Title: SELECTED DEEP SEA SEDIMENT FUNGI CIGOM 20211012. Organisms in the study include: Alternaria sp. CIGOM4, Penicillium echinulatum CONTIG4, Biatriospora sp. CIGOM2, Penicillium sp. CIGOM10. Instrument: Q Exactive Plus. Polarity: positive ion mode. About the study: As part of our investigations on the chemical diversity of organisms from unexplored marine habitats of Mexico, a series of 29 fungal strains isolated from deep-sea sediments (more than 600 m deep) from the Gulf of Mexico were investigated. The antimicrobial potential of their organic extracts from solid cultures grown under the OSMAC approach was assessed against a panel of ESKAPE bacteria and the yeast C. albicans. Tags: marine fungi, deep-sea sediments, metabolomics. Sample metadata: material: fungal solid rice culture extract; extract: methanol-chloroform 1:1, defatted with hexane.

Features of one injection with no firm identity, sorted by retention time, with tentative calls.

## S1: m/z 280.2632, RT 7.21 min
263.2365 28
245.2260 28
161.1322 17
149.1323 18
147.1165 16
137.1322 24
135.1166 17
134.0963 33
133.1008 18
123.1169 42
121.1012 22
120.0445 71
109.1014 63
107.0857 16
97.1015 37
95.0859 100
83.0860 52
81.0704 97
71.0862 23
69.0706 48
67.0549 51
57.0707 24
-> The ion is C18H34NO+. Likely class: Fatty Acyls. Estimated probability 1.00.
Peaks: 57.0707 = C4H9+; 67.0549 = C5H7+; 69.0706 = C5H9+; 71.0862 = C5H11+; 81.0704 = C6H9+ (loss of C12H25NO); 83.0860 = C6H11+ (loss of C12H23NO); 95.0859 = C7H11+ (loss of C11H23NO); 97.1015 = C7H13+ (loss of C11H21NO); 107.0857 = C8H11+ (loss of C10H23NO); 109.1014 = C8H13+ (loss of C10H21NO); 123.1169 = C9H15+ (loss of C9H19NO); 133.1008 = C10H13+ (loss of C8H21NO); 134.0963 = C9H12N+ (loss of C9H22O); 137.1322 = C10H17+ (loss of C8H17NO); 147.1165 = C11H15+ (loss of C7H19NO); 149.1323 = C11H17+ (loss of C7H17NO); 245.2260 = C18H29+ (loss of H2O + NH3); 263.2365 = C18H31O+ (loss of NH3)

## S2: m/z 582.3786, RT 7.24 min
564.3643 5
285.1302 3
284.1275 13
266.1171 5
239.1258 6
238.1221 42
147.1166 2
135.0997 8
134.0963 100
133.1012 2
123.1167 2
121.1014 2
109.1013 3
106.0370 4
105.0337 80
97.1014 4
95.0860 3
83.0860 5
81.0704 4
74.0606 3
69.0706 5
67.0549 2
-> By mass alone: 134.0963 C9H12N+, 83.0860 C6H11+.

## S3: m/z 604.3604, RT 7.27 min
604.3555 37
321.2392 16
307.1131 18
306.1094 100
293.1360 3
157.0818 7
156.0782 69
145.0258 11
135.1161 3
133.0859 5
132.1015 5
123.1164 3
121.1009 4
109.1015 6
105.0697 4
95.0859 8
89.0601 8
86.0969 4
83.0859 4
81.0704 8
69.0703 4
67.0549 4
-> By mass alone: 133.0859 C6H13O3+, 109.1015 C8H13+, 95.0859 C7H11+, 89.0601 C4H9O2+, 81.0704 C6H9+.

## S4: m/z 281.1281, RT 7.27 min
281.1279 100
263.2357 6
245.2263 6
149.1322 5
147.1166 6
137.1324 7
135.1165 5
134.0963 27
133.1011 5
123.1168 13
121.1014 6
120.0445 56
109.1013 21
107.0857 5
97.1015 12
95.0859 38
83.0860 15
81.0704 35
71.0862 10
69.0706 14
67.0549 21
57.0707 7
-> [M+H]+ of C17H16N2O2; probably cyclopeptine, CN1C(=O)c2ccccc2NC(=O)C1Cc1ccccc1 or a near isomer. Estimated probability 0.77.
Candidates for C17H16N2O2 [M+H]+, with the chance of each: 0.27 cyclopeptine, CN1C(=O)c2ccccc2NC(=O)C1Cc1ccccc1; 0.73 none of these
Peaks: 57.0707 = C4H9+; 67.0549 = C5H7+; 69.0706 = C5H9+; 71.0862 = C5H11+; 81.0704 = C6H9+; 83.0860 = C6H11+ (loss of C11H6N2O2); 95.0859 = C7H11+ (loss of C10H6N2O2); 107.0857 = C8H11+ (loss of C9H6N2O2); 120.0445 = C7H6NO+ (loss of C10H11NO); 133.1011 = C10H13+ (loss of C7H4N2O2); 134.0963 = C9H12N+ (loss of C8H5NO2); 281.1279 = C17H17N2O2+ precursor

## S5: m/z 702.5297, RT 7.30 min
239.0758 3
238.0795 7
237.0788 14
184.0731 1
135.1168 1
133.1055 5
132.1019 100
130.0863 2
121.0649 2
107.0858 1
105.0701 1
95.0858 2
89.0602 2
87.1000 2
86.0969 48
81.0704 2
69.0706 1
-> Ranked ion formulas (unconfirmed): C42H72NO7+ (score 0.85, explains 78%). Top candidate: [M+H]+ of C42H71NO7. Under C42H72NO7+: fragment formulas: 132.1019 C6H14NO2+, 86.0969 C5H12N+.

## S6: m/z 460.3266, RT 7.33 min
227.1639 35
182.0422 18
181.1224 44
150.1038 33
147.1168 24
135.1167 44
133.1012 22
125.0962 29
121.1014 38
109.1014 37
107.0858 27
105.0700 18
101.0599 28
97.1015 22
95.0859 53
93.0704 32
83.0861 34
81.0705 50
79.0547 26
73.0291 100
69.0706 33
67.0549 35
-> Best ion formula, uncertain: C24H46NO7+. Estimated probability 0.90.
Candidates for C24H42O7 [M+NH4]+, with the chance of each: 0.15 CC(CCOC(=O)CCC(=O)O)CCC1(C)C(C)CCC2(C)C1CC(O)C(O)C2(C)O; 0.85 none of these
Peaks: 67.0549 = C5H7+; 69.0706 = C5H9+; 73.0291 = C3H5O2+; 79.0547 = C6H7+; 81.0705 = C6H9+; 83.0861 = C6H11+; 93.0704 = C7H9+; 95.0859 = C7H11+; 97.1015 = C7H13+; 101.0599 = C5H9O2+; 105.0700 = C8H9+; 107.0858 = C8H11+; 109.1014 = C8H13+; 125.0962 = C8H13O+; 133.1012 = C10H13+; 147.1168 = C11H15+; 150.1038 = C10H14O+•; 181.1224 = C11H17O2+; 227.1639 = C13H23O3+

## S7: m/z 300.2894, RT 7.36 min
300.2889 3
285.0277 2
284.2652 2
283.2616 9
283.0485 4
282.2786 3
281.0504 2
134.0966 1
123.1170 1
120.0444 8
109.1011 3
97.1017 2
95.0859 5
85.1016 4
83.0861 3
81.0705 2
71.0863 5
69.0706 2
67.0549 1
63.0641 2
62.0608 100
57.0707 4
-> [M+H]+ of C18H37NO2; probably Palmitoylethanolamide, CCCCCCCCCCCCCCCC(=O)NCCO or a near isomer. Likely class: Organonitrogen compounds. Estimated probability 0.87.
Candidates for C18H37NO2 [M+H]+, with the chance of each: 0.87 Palmitoylethanolamide, CCCCCCCCCCCCCCCC(=O)NCCO; 0.13 none of these
Peaks: 57.0707 = C4H9+; 62.0608 = C2H8NO+; 71.0863 = C5H11+; 95.0859 = C7H11+; 300.2889 = C18H38NO2+ precursor

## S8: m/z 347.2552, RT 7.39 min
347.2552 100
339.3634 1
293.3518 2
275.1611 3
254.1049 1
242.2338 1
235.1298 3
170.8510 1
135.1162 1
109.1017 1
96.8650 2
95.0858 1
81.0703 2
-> The ion is C20H36NaO3+. This ion alone may not settle the call.
